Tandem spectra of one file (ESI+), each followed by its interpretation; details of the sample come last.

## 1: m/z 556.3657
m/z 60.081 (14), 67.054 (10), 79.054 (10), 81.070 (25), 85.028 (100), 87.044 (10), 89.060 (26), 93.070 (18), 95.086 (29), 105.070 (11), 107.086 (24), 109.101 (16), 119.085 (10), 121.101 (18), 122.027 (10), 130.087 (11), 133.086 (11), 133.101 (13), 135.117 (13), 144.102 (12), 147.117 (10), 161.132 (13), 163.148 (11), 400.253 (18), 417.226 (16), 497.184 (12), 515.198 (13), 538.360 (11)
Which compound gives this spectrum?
Ion formula probably C30H54NO6S+. Estimated probability 0.53. RT = 4.7 min.
Peak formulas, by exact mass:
  m/z 60.081 C3H10N+
  m/z 67.054 C5H7+
  m/z 79.054 C6H7+
  m/z 81.070 C6H9+
  m/z 85.028 C4H5O2+
  m/z 87.044 C4H7O2+
  m/z 93.070 C7H9+
  m/z 95.086 C7H11+
  m/z 105.070 C8H9+
  m/z 107.086 C8H11+
  m/z 109.101 C8H13+
  m/z 119.085 C9H11+
  m/z 122.027 C3H8NO2S+
  m/z 130.087 C6H12NO2+
  m/z 133.101 C10H13+
  m/z 135.117 C10H15+
  m/z 144.102 C7H14NO2+
  m/z 147.117 C11H15+
  m/z 161.132 C12H17+
  m/z 163.148 C12H19+
  m/z 400.253 C21H38NO4S+

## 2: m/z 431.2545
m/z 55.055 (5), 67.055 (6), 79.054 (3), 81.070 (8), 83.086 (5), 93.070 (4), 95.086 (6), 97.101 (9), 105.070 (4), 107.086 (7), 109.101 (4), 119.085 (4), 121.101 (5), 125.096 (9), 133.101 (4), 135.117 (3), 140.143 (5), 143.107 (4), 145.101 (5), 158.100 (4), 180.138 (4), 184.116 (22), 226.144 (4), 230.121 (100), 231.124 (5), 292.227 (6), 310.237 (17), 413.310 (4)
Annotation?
Ion formula probably C27H36NaO3+. This ion alone may not settle the call. Much of the strong signal is not assigned to this ion. RT = 4.7 min

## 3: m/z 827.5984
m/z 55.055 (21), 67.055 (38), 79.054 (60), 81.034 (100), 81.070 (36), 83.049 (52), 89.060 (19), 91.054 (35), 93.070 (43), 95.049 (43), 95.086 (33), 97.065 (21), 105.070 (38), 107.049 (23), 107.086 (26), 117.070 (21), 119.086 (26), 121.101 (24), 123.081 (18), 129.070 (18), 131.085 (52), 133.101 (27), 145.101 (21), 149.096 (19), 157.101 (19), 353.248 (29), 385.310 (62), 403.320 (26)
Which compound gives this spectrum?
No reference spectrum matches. No formula scored well. Small ions: 157.101 C12H13+, 149.096 C10H13O+, 145.101 C11H13+, 133.101 C10H13+, 131.085 C10H11+, 129.070 C10H9+, 123.081 C8H11O+, 119.086 C9H11+, 117.070 C9H9+, 107.086 C8H11+, 107.049 C7H7O+, 105.070 C8H9+, 97.065 C6H9O+, 95.086 C7H11+, 95.049 C6H7O+, 93.070 C7H9+, 91.054 C7H7+, 89.060 C4H9O2+, 83.049 C5H7O+, 81.070 C6H9+, 81.034 C5H5O+, 79.054 C6H7+, 67.055 C5H7+, 55.055 C4H7+. Often a marker: 91.054 (benzyl or tropylium), 89.060 (polyethylene glycol unit); isomers are possible. RT = 4.9 min

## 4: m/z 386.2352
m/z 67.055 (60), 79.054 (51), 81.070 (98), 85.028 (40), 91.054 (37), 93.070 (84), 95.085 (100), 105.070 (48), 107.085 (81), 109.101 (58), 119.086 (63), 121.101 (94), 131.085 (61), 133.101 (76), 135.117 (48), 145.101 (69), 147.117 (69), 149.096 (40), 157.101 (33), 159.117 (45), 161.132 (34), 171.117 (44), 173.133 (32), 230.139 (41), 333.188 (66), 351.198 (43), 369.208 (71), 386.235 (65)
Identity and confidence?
Ion formula probably C20H36NO4S+. Estimated probability 0.81. RT = 4.9 min.
Peak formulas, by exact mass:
  m/z 67.055 C5H7+
  m/z 79.054 C6H7+
  m/z 81.070 C6H9+
  m/z 85.028 C4H5O2+
  m/z 91.054 C7H7+
  m/z 93.070 C7H9+
  m/z 95.085 C7H11+
  m/z 105.070 C8H9+
  m/z 107.085 C8H11+
  m/z 109.101 C8H13+
  m/z 119.086 C9H11+
  m/z 131.085 C10H11+
  m/z 133.101 C10H13+
  m/z 135.117 C10H15+
  m/z 145.101 C11H13+
  m/z 147.117 C11H15+
  m/z 149.096 C10H13O+
  m/z 157.101 C12H13+
  m/z 159.117 C12H15+
  m/z 161.132 C12H17+
  m/z 171.117 C13H15+
  m/z 173.133 C13H17+
  m/z 230.139 C11H20NO4+
  m/z 333.188 C20H29O2S+ (2 H2O + NH3 lost)
  m/z 351.198 C20H31O3S+ (H2O + NH3 lost)
  m/z 369.208 C20H33O4S+ (NH3 lost)
  m/z 386.235 C20H36NO4S+ precursor

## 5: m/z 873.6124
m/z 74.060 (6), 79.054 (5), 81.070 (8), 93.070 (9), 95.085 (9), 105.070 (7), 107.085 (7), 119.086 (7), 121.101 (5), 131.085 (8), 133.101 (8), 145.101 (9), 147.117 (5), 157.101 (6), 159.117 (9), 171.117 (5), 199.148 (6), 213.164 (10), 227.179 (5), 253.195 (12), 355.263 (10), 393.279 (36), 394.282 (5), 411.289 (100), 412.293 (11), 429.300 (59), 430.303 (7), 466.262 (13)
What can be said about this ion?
Ion formula probably C44H89O16+. This ion alone may not settle the call. Estimated probability 0.76. RT = 5.0 min.
Peak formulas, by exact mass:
  m/z 79.054 C6H7+
  m/z 81.070 C6H9+
  m/z 93.070 C7H9+
  m/z 95.085 C7H11+
  m/z 105.070 C8H9+
  m/z 107.085 C8H11+
  m/z 119.086 C9H11+
  m/z 131.085 C10H11+
  m/z 133.101 C10H13+
  m/z 145.101 C11H13+
  m/z 147.117 C11H15+
  m/z 157.101 C12H13+
  m/z 159.117 C12H15+
  m/z 171.117 C13H15+
  m/z 199.148 C15H19+
  m/z 213.164 C16H21+
  m/z 227.179 C17H23+
  m/z 253.195 C19H25+
  m/z 355.263 C24H35O2+
  m/z 393.279 C27H37O2+
  m/z 411.289 C27H39O3+
  m/z 429.300 C27H41O4+

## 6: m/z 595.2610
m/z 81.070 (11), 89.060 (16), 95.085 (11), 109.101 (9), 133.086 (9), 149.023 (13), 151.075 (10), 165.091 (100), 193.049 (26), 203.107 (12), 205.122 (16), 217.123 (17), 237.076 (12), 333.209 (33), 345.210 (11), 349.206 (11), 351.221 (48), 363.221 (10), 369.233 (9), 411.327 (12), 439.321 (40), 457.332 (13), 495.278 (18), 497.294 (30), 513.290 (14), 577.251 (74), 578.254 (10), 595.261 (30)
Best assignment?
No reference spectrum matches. No formula scored well. Losses from the precursor: H2O to 577.251. Small ions: 151.075 C9H11O2+, 133.086 C6H13O3+, 109.101 C8H13+, 95.085 C7H11+, 89.060 C4H9O2+, 81.070 C6H9+. Often a marker: 89.060 (polyethylene glycol unit); isomers are possible. RT = 5.4 min

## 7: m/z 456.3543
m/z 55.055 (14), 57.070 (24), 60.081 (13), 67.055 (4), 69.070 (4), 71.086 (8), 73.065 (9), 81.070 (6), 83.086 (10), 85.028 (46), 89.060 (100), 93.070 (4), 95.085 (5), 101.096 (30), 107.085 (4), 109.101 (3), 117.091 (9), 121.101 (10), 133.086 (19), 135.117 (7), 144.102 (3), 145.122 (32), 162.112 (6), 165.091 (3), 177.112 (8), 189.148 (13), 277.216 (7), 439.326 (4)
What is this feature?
Ion C22H50NO8+, likely [M+NH4]+ of C22H46O8; structure open. A better scan would help confirm this. Estimated probability 0.71. RT = 5.5 min.
Peak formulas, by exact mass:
  m/z 55.055 C4H7+
  m/z 57.070 C4H9+
  m/z 71.086 C5H11+
  m/z 73.065 C4H9O+
  m/z 81.070 C6H9+
  m/z 83.086 C6H11+
  m/z 85.028 C4H5O2+
  m/z 89.060 C4H9O2+
  m/z 93.070 C7H9+
  m/z 95.085 C7H11+
  m/z 101.096 C6H13O+
  m/z 107.085 C8H11+
  m/z 117.091 C6H13O2+
  m/z 133.086 C6H13O3+
  m/z 135.117 C10H15+
  m/z 145.122 C8H17O2+
  m/z 162.112 C7H16NO3+
  m/z 177.112 C8H17O4+
  m/z 189.148 C10H21O3+
Ranked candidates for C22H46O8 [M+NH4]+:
  CCCCCCCCOCCOCCOCCOCCOCCOCCOCCO 0.16
  other 0.84

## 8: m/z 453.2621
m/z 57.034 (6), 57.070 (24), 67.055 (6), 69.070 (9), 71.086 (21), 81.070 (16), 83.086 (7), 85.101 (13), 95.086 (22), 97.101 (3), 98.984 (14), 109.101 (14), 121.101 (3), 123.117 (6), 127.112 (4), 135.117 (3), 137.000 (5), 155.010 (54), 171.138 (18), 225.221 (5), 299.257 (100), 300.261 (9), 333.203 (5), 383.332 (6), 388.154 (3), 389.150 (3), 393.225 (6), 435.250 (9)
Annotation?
Ion formula probably C21H42O8P+. Class: Glycerophospholipids. Estimated probability 0.70. RT = 5.7 min.
Peak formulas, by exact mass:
  m/z 57.034 C3H5O+
  m/z 57.070 C4H9+
  m/z 67.055 C5H7+
  m/z 69.070 C5H9+
  m/z 71.086 C5H11+
  m/z 81.070 C6H9+
  m/z 83.086 C6H11+
  m/z 85.101 C6H13+
  m/z 95.086 C7H11+
  m/z 98.984 H4O4P+
  m/z 109.101 C8H13+
  m/z 123.117 C9H15+
  m/z 127.112 C8H15O+
  m/z 137.000 C3H6O4P+
  m/z 155.010 C3H8O5P+
  m/z 171.138 C10H19O2+
  m/z 225.221 C15H29O+
  m/z 299.257 C18H35O3+
  m/z 435.250 C21H40O7P+ (H2O lost)

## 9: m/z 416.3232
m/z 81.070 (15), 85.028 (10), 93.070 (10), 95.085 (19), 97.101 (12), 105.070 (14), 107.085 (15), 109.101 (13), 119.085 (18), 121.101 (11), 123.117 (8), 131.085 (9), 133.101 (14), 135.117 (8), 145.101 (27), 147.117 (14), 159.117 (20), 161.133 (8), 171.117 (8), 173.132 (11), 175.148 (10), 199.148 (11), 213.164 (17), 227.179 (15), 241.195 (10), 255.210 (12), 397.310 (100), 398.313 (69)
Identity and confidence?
Ion formula probably C27H43O3+. The selected precursor is its M+1 isotope peak. Estimated probability 0.81. RT = 5.8 min

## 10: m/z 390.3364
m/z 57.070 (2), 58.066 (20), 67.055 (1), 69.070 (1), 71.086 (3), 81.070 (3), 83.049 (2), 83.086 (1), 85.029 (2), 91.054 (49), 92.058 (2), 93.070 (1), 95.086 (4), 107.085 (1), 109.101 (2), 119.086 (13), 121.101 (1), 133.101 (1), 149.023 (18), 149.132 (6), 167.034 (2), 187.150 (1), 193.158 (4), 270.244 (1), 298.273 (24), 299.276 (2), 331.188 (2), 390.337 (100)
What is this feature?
Ion C25H44NO2+, likely [M]+ of C25H44NO2; structure open. Estimated probability 0.88. RT = 5.8 min.
Peak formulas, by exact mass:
  m/z 57.070 C4H9+
  m/z 58.066 C3H8N+
  m/z 71.086 C5H11+
  m/z 81.070 C6H9+
  m/z 85.029 C4H5O2+
  m/z 91.054 C7H7+
  m/z 95.086 C7H11+
  m/z 109.101 C8H13+
  m/z 119.086 C9H11+
  m/z 149.132 C11H17+
  m/z 193.158 C13H21O+
  m/z 298.273 C18H36NO2+ (C7H8 lost)
  m/z 390.337 C25H44NO2+ precursor
Ranked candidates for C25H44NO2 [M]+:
  C[N+](C)(CCCCCCCCCCCCCCCC(=O)O)Cc1ccccc1 (in silico) 0.17
  COC(=O)CCCCCCCCCCCCCC[N+](C)(C)Cc1ccccc1 (in silico) 0.04
  other 0.79

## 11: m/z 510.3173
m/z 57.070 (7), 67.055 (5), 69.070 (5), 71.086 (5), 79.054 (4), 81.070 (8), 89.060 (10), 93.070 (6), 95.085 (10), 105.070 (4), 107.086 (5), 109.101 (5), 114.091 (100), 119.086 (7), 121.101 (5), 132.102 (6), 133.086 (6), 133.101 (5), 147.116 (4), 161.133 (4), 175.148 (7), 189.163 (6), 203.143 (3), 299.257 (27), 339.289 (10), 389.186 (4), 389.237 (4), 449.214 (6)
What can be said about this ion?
Ion formula probably C29H45NNaO5+. This ion alone may not settle the call. Estimated probability 0.63. RT = 6.1 min.
Peak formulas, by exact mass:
  m/z 57.070 C4H9+
  m/z 67.055 C5H7+
  m/z 69.070 C5H9+
  m/z 71.086 C5H11+
  m/z 81.070 C6H9+
  m/z 93.070 C7H9+
  m/z 95.085 C7H11+
  m/z 105.070 C8H9+
  m/z 107.086 C8H11+
  m/z 109.101 C8H13+
  m/z 114.091 C6H12NO+
  m/z 119.086 C9H11+
  m/z 132.102 C6H14NO2+
  m/z 133.101 C10H13+
  m/z 147.116 C11H15+
  m/z 161.133 C12H17+
  m/z 175.148 C13H19+
  m/z 189.163 C14H21+
  m/z 299.257 C18H35O3+
  m/z 339.289 C21H39O3+

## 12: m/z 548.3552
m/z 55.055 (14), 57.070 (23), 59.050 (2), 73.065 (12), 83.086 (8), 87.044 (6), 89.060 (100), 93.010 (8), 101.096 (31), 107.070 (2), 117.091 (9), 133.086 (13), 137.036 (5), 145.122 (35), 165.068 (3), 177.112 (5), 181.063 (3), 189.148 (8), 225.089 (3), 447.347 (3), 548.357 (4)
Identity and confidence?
Ion formula probably C29H51NNaO7+. This ion alone may not settle the call. Estimated probability 0.62. RT = 6.1 min.
Peak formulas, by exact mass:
  m/z 55.055 C4H7+
  m/z 57.070 C4H9+
  m/z 73.065 C4H9O+
  m/z 83.086 C6H11+
  m/z 87.044 C4H7O2+
  m/z 101.096 C6H13O+
  m/z 117.091 C6H13O2+
  m/z 145.122 C8H17O2+
  m/z 189.148 C10H21O3+
  m/z 548.357 C29H51NNaO7+ precursor

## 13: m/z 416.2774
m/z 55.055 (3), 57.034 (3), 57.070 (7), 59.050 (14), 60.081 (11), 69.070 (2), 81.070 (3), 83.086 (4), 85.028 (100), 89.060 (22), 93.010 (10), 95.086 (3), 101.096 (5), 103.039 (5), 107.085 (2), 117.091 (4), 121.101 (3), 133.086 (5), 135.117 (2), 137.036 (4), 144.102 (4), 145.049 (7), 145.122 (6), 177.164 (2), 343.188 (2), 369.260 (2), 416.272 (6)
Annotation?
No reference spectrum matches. Formula candidates: C18H43NO7P+, score 0.65. Assuming C18H43NO7P+: fragment formulas: 145.122 C8H17O2+, 145.049 C6H9O4+, 144.102 C7H14NO2+, 137.036 C4H10O3P+, 133.086 C6H13O3+, 103.039 C4H7O3+, 101.096 C6H13O+, 89.060 C4H9O2+, 85.028 C4H5O2+, 83.086 C6H11+, 60.081 C3H10N+, 59.050 C3H7O+, 57.070 C4H9+. RT = 6.3 min

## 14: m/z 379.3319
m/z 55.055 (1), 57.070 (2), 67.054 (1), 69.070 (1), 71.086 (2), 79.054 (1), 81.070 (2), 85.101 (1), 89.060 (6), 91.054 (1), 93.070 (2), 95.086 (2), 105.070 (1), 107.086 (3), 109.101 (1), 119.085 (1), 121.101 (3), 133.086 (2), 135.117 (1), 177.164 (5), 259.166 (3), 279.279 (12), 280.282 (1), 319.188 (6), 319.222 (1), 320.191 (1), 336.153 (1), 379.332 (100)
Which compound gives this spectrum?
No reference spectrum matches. No formula scored well. Small ions: 135.117 C10H15+, 133.086 C6H13O3+, 119.085 C9H11+, 109.101 C8H13+, 107.086 C8H11+, 105.070 C8H9+, 95.086 C7H11+, 93.070 C7H9+, 91.054 C7H7+, 89.060 C4H9O2+, 85.101 C6H13+, 81.070 C6H9+, 79.054 C6H7+, 71.086 C5H11+, 69.070 C5H9+, 67.054 C5H7+, 57.070 C4H9+, 55.055 C4H7+. Often a marker: 133.086 (polyethylene glycol unit), 89.060 (polyethylene glycol unit); isomers are possible. RT = 6.3 min

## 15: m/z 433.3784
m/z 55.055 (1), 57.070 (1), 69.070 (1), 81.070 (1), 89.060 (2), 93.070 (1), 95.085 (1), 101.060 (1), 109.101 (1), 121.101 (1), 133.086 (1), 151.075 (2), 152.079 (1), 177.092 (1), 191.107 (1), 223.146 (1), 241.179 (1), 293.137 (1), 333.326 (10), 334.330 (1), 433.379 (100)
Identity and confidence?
Ion formula probably C27H49N2O2+. Estimated probability 0.80. RT = 7.1 min.
Peak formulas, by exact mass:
  m/z 55.055 C4H7+
  m/z 57.070 C4H9+
  m/z 69.070 C5H9+
  m/z 81.070 C6H9+
  m/z 93.070 C7H9+
  m/z 95.085 C7H11+
  m/z 101.060 C5H9O2+
  m/z 109.101 C8H13+
  m/z 151.075 C9H11O2+
  m/z 177.092 C11H13O2+
  m/z 191.107 C12H15O2+
  m/z 333.326 C22H41N2+
  m/z 433.379 C27H49N2O2+ precursor

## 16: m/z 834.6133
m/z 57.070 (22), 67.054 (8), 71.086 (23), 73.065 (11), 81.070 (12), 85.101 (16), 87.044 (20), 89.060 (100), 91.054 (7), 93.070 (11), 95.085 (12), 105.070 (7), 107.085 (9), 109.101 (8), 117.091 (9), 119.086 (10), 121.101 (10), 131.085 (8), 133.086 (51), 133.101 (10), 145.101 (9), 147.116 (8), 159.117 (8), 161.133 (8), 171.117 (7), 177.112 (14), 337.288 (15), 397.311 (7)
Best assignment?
Ion formula probably C41H88NO15+. Estimated probability 0.56. RT = 7.2 min.
Peak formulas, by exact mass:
  m/z 57.070 C4H9+
  m/z 67.054 C5H7+
  m/z 71.086 C5H11+
  m/z 73.065 C4H9O+
  m/z 81.070 C6H9+
  m/z 85.101 C6H13+
  m/z 87.044 C4H7O2+
  m/z 89.060 C4H9O2+
  m/z 91.054 C7H7+
  m/z 93.070 C7H9+
  m/z 95.085 C7H11+
  m/z 105.070 C8H9+
  m/z 107.085 C8H11+
  m/z 109.101 C8H13+
  m/z 117.091 C6H13O2+
  m/z 119.086 C9H11+
  m/z 131.085 C10H11+
  m/z 133.086 C6H13O3+
  m/z 133.101 C10H13+
  m/z 145.101 C11H13+
  m/z 147.116 C11H15+
  m/z 159.117 C12H15+
  m/z 161.133 C12H17+
  m/z 171.117 C13H15+
  m/z 177.112 C8H17O4+
  m/z 337.288 C25H37+
  m/z 397.311 C27H41O2+
Ranked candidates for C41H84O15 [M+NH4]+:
  CCCCCCCCCCCCCOCCOCCOCCOCCOCCOCCOCCOCCOCCOCCOCCOCCOCCOCCO 0.21
  other 0.79

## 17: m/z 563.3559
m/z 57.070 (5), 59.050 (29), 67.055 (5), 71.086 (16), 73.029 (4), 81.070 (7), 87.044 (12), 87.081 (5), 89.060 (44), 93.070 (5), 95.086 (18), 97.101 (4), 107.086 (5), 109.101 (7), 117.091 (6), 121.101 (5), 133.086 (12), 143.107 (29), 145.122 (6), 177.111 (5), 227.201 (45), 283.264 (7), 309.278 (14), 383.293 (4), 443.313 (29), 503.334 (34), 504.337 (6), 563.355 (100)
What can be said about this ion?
Ion C30H52NaO8+, likely [M+Na]+ of C30H52O8; structure open. Estimated probability 0.77. RT = 8.3 min.
Peak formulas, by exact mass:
  m/z 57.070 C4H9+
  m/z 59.050 C3H7O+
  m/z 67.055 C5H7+
  m/z 71.086 C5H11+
  m/z 73.029 C3H5O2+
  m/z 81.070 C6H9+
  m/z 87.044 C4H7O2+
  m/z 87.081 C5H11O+
  m/z 93.070 C7H9+
  m/z 95.086 C7H11+
  m/z 97.101 C7H13+
  m/z 107.086 C8H11+
  m/z 109.101 C8H13+
  m/z 117.091 C6H13O2+
  m/z 143.107 C8H15O2+
  m/z 145.122 C8H17O2+
  m/z 227.201 C14H27O2+
  m/z 283.264 C18H35O2+
  m/z 309.278 C20H37O2+
  m/z 443.313 C26H44NaO4+
  m/z 503.334 C28H48NaO6+ (C2H4O2 lost)
  m/z 563.355 C30H52NaO8+ precursor

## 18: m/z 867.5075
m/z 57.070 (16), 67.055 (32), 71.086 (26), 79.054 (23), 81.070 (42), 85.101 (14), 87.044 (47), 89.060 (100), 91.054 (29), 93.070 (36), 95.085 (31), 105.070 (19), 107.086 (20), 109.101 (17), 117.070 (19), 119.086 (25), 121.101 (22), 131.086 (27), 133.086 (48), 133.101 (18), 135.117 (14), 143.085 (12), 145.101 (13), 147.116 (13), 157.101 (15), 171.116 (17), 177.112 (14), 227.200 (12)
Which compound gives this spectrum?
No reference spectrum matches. No formula scored well. Small ions: 171.116 C13H15+, 157.101 C12H13+, 147.116 C11H15+, 145.101 C11H13+, 143.085 C11H11+, 135.117 C10H15+, 133.101 C10H13+, 133.086 C6H13O3+, 131.086 C10H11+, 119.086 C9H11+, 117.070 C9H9+, 109.101 C8H13+, 107.086 C8H11+, 105.070 C8H9+, 95.085 C7H11+, 93.070 C7H9+, 91.054 C7H7+, 89.060 C4H9O2+, 87.044 C4H7O2+, 85.101 C6H13+, 81.070 C6H9+, 79.054 C6H7+, 71.086 C5H11+, 67.055 C5H7+, 57.070 C4H9+. Often a marker: 133.086 (polyethylene glycol unit), 91.054 (benzyl or tropylium), 89.060 (polyethylene glycol unit); isomers are possible. RT = 8.3 min

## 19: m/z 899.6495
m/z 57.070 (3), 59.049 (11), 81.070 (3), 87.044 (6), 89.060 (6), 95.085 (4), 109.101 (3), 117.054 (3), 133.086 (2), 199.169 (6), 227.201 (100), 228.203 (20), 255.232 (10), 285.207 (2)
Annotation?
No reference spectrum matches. No formula scored well. Small ions: 89.060 C4H9O2+, 87.044 C4H7O2+, 59.049 C3H7O+. RT = 9.2 min

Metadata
Organism or sample type: Homo sapiens
Instrument: Q Exactive
Study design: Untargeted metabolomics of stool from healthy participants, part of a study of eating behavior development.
Clinical group: healthy
Extract: ethanol-water (9:1)
Method: C18 RP-UHPLC, Q Exactive, positive mode
Material: stool
Dataset: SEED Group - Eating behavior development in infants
